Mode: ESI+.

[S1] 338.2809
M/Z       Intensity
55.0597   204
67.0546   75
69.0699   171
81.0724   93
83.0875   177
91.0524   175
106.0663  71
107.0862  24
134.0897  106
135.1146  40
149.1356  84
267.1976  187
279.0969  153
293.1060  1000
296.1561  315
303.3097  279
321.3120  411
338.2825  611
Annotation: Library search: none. No formula scored well. Small ions: 106.0663 C7H8N+, 69.0699 C5H9+, 67.0546 C5H7+. Eluted at 35.8 min.

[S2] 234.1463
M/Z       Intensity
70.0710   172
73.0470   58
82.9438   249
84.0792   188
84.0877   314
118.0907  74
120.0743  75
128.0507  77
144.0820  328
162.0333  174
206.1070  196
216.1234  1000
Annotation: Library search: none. No formula scored well. Eluted at 35.7 min.

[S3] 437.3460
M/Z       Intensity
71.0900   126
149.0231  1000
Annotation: Tentative composition C26H46NO4+. The selected precursor is its M+1 isotope peak. Estimated probability 0.83. Eluted at 36.0 min.

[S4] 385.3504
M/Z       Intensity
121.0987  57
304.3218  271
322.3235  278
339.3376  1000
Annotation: Tentative composition C23H46NO3+. The selected precursor is its M+1 isotope peak. Eluted at 36.1 min.

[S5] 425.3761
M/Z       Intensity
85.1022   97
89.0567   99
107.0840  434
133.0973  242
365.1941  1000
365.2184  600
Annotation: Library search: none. No formula scored well. Small ions: 133.0973 C5H13N2O2+, 85.1022 C6H13+. Eluted at 35.8 min.

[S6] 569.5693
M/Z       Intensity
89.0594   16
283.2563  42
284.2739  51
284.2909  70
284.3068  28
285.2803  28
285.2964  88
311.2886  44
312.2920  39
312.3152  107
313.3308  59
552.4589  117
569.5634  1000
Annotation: The ion is C36H74NO3+. The selected precursor is its M+1 isotope peak. Eluted at 35.8 min.

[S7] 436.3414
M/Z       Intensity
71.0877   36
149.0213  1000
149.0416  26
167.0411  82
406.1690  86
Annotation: Tentative composition C26H46NO4+. Some main peaks are unassigned, so the spectrum may be mixed. Eluted at 35.9 min.

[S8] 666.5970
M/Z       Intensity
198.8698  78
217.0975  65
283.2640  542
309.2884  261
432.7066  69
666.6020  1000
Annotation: Tentative composition C41H80NO5+. This scan alone may not settle the call. Eluted at 35.7 min.

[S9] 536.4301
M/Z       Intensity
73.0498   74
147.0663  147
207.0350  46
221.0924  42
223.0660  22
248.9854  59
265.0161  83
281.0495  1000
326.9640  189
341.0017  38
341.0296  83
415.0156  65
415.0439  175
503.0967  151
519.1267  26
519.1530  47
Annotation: Likely siloxane background ion. Estimated probability 0.95. Eluted at 35.9 min.

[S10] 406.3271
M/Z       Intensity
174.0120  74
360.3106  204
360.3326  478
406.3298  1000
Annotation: Tentative composition C23H45NNaO3+. This ion alone may not settle the call. Eluted at 36.1 min.

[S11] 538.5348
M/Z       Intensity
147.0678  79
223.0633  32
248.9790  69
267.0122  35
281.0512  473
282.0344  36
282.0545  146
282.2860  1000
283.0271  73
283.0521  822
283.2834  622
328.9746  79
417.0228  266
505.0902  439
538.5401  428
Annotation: Tentative composition C34H69N2O2+. The selected precursor is its M+1 isotope peak. Eluted at 36.0 min.

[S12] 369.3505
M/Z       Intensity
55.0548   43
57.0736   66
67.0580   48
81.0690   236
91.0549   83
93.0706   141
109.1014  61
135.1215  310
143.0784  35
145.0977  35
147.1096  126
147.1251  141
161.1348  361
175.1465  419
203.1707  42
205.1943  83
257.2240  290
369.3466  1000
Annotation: The ion is C27H45+. This scan alone may not settle the call. Eluted at 36.0 min.

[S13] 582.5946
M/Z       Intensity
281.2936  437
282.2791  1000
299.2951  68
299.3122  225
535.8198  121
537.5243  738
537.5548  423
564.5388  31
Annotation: Tentative composition C36H76N3O2+. This scan alone may not settle the call. Eluted at 36.1 min.

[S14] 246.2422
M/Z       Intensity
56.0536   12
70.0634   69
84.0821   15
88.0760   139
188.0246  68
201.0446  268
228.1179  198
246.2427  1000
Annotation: The ion is C14H32NO2+. Eluted at 36.1 min.

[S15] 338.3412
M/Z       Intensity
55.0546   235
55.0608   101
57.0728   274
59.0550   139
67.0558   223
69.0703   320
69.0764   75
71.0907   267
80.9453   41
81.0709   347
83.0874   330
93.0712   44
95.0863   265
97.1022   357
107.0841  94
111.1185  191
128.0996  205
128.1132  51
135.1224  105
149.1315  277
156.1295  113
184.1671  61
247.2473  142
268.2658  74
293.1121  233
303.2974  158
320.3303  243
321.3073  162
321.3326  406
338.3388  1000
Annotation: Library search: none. No formula scored well. Precursor loses H2O to 320.3303. Small ions: 97.1022 C7H13+, 95.0863 C7H11+, 93.0712 C7H9+, 81.0709 C6H9+, 69.0703 C5H9+, 55.0546 C4H7+. Eluted at 36.1 min.

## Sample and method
Source given for the study: vinegar
Instrument: Agilent 5977B,  TripleTOF5600
Material: commercial vinegar
Dataset: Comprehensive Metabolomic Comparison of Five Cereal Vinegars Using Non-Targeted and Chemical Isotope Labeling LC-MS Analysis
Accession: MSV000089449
